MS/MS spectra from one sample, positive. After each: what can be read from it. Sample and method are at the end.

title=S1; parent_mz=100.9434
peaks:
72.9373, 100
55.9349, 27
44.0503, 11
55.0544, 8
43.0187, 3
No confident formula. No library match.

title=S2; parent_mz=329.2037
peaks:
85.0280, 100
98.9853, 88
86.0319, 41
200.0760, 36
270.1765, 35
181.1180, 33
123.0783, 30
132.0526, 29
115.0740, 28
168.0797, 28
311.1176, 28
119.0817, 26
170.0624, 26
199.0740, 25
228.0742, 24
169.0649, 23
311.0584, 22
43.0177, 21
Fragments with one fitting formula: 85.0280 C4H5O2+, 43.0177 C2H3O+. No confident formula. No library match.

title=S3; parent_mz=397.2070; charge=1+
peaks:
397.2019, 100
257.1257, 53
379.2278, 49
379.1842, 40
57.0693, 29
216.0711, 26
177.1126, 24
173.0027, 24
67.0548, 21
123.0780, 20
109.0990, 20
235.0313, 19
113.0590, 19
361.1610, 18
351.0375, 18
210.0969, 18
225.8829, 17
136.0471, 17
Fragments with one fitting formula: 67.0548 C5H7+, 57.0693 C4H9+. No confident formula. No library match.

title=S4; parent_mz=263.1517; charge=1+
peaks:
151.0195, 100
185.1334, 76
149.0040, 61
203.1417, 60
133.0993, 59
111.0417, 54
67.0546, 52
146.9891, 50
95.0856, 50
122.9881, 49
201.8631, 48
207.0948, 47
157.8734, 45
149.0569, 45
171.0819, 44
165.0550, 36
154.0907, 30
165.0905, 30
Fragments with one fitting formula: 95.0856 C7H11+, 67.0546 C5H7+. No confident formula. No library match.

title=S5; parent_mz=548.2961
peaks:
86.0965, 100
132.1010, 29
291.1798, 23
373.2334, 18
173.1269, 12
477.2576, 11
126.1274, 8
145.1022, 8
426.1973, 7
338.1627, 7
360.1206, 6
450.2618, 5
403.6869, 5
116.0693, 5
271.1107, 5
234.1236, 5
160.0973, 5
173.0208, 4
Fragments with one fitting formula: 126.1274 C8H16N+, 116.0693 C5H10NO2+, 86.0965 C5H12N+. No confident formula. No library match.

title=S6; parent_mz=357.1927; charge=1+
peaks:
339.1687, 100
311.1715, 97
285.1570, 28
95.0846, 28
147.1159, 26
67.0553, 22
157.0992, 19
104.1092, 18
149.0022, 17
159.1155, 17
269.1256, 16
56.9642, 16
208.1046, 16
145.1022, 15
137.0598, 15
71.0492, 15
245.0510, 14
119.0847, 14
Fragments with one fitting formula: 145.1022 C11H13+, 67.0553 C5H7+. No confident formula. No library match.

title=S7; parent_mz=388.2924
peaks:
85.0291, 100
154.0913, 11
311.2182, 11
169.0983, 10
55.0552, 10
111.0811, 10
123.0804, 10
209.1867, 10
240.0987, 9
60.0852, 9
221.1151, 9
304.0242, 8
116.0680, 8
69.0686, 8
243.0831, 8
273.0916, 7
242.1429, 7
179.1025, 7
Fragments with one fitting formula: 111.0811 C7H11O+, 85.0291 C4H5O2+, 69.0686 C5H9+, 55.0552 C4H7+. No confident formula. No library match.

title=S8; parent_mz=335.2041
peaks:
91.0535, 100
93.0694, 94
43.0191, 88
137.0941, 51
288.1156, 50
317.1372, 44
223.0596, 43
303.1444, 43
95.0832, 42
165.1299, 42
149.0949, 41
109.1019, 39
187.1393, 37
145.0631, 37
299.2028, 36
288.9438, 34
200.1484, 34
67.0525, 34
Fragments with one fitting formula: 109.1019 C8H13+, 93.0694 C7H9+. No confident formula. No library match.

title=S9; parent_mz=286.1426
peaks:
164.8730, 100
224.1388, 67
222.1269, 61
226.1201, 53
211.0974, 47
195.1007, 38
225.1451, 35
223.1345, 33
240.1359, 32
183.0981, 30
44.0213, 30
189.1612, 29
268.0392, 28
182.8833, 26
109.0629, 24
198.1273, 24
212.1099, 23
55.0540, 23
Ion formula probably C17H20NO3+. Much of the strong signal is not assigned to this ion.

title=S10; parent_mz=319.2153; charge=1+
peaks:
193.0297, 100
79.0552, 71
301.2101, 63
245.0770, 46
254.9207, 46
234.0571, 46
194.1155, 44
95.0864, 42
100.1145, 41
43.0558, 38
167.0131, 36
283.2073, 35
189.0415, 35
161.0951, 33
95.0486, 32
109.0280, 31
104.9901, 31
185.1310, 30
Fragments with one fitting formula: 95.0864 C7H11+, 79.0552 C6H7+. No confident formula. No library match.

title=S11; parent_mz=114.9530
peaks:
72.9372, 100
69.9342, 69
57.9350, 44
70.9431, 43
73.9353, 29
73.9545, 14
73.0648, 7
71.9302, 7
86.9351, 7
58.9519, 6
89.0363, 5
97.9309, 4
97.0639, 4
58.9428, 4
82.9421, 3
Likely inorganic or metal-containing ion.

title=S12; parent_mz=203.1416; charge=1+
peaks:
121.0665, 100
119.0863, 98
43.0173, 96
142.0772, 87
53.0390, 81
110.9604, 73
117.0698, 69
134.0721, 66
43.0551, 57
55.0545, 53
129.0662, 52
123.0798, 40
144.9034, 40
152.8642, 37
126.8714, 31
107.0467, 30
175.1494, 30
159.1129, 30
Ion formula probably C14H19O+. The call may need more than this one scan.
Annotated peaks: m/z 43.0173 C2H3O+ loss of C12H16; m/z 43.0551 C3H7+ loss of C11H12O; m/z 53.0390 C4H5+ loss of C10H14O; m/z 55.0545 C4H7+ loss of C10H12O; m/z 117.0698 C9H9+ loss of C5H10O; m/z 119.0863 C9H11+ loss of C5H8O; m/z 123.0798 C8H11O+ loss of C6H8; m/z 134.0721 C9H10O+•; m/z 142.0772 C11H10+•

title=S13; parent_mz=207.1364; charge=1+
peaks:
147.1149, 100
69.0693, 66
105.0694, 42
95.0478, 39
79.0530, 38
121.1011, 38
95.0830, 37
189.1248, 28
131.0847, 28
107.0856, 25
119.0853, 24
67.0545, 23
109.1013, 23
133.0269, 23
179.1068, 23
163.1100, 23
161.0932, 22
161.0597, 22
Ion formula probably C13H19O2+. The call may need more than this one scan.

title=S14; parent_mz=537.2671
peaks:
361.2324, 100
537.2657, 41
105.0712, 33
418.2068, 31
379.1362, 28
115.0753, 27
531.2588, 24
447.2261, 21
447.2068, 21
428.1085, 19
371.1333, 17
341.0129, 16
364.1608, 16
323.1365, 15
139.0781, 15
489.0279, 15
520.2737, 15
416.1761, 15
Mass differences fit C6H8O6 to 361.2324. No confident formula. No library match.

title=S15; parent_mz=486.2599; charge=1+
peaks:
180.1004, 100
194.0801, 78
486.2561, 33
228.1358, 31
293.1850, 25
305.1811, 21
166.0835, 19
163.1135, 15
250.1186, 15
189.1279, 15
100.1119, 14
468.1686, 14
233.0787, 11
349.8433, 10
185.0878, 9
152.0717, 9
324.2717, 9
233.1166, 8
Fragments with one fitting formula: 100.1119 C6H14N+. No confident formula. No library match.

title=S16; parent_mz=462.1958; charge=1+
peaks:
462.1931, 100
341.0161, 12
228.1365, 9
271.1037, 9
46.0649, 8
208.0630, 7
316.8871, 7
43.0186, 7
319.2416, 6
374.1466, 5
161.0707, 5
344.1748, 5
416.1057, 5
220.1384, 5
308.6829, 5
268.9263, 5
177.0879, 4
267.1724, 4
Fragments with one fitting formula: 46.0649 C2H8N+, 43.0186 C2H3O+. No confident formula. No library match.

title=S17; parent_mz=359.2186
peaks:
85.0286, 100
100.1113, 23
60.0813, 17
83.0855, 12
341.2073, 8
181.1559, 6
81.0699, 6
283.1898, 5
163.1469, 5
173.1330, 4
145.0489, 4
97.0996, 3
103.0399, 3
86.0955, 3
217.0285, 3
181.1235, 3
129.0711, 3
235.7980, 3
Ion formula probably C17H31N2O6+.
Annotated peaks: m/z 60.0813 C3H10N+; m/z 81.0699 C6H9+; m/z 83.0855 C6H11+; m/z 85.0286 C4H5O2+; m/z 100.1113 C6H14N+; m/z 163.1469 C12H19+ loss of C5H12N2O6; m/z 173.1330 C13H17+ loss of C4H14N2O6; m/z 283.1898 C16H27O4+ loss of CH4N2O2; m/z 341.2073 C17H29N2O5+ loss of H2O

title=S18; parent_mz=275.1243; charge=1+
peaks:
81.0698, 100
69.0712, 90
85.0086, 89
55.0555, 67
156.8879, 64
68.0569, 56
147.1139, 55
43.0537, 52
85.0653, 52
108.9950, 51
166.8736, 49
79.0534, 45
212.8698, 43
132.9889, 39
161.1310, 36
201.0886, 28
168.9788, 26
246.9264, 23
Fragments with one fitting formula: 85.0653 C5H9O+, 81.0698 C6H9+, 43.0537 C3H7+. No confident formula. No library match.

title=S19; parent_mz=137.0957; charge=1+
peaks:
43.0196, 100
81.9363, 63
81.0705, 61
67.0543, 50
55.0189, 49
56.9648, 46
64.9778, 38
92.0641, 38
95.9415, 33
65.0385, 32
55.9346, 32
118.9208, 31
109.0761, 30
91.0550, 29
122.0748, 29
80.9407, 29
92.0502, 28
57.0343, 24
Ion formula probably C9H13O+. Much of the strong signal is not assigned to this ion.

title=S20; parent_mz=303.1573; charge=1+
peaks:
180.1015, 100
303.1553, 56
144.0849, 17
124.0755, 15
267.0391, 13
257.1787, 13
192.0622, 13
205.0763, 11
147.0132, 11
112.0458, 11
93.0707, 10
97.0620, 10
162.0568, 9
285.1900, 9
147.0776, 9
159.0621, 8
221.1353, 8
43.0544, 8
Fragments with one fitting formula: 93.0707 C7H9+, 43.0544 C3H7+. No confident formula. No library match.

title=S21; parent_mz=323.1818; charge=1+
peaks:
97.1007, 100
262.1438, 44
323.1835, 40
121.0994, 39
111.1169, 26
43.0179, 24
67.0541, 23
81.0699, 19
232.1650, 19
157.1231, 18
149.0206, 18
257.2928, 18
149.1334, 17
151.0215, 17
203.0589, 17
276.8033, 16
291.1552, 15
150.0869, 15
Mass differences fit CH4O to 291.1552. Fragments with one fitting formula: 157.1231 C9H17O2+, 149.1334 C11H17+, 111.1169 C8H15+, 97.1007 C7H13+, 81.0699 C6H9+, 67.0541 C5H7+, 43.0179 C2H3O+. No confident formula. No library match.

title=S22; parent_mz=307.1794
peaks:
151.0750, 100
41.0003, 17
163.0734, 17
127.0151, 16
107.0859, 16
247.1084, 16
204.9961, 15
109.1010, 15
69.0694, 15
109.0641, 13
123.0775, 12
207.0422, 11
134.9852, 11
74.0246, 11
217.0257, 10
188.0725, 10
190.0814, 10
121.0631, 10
Fragments with one fitting formula: 109.1010 C8H13+, 107.0859 C8H11+, 74.0246 C2H4NO2+, 69.0694 C5H9+. No confident formula. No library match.

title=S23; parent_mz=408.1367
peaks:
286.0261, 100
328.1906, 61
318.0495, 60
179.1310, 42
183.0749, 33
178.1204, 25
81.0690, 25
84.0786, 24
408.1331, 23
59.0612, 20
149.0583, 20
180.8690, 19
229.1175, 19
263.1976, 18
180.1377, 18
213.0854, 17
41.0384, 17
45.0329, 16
Fragments with one fitting formula: 59.0612 C2H7N2+, 45.0329 C2H5O+, 41.0384 C3H5+. No confident formula. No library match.

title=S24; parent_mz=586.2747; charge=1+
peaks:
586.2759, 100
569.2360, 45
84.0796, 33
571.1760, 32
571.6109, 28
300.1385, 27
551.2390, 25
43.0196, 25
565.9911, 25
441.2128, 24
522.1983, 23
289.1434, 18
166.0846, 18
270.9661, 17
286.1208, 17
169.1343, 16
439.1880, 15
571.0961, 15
Mass differences fit H2O + NH3 to 551.2390. Fragments with one fitting formula: 169.1343 C9H17N2O+, 84.0796 C5H10N+. No confident formula. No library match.

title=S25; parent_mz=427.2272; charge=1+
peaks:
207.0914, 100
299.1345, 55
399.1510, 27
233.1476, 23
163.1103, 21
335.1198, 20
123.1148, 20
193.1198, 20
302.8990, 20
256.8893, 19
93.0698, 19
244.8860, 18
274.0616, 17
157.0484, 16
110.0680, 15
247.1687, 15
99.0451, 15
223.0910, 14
Fragments with one fitting formula: 99.0451 C5H7O2+, 93.0698 C7H9+. No confident formula. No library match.

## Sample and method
Organism or sample type: Homo sapiens
Acquired on: 6545 Q-TOF LC/MS
Study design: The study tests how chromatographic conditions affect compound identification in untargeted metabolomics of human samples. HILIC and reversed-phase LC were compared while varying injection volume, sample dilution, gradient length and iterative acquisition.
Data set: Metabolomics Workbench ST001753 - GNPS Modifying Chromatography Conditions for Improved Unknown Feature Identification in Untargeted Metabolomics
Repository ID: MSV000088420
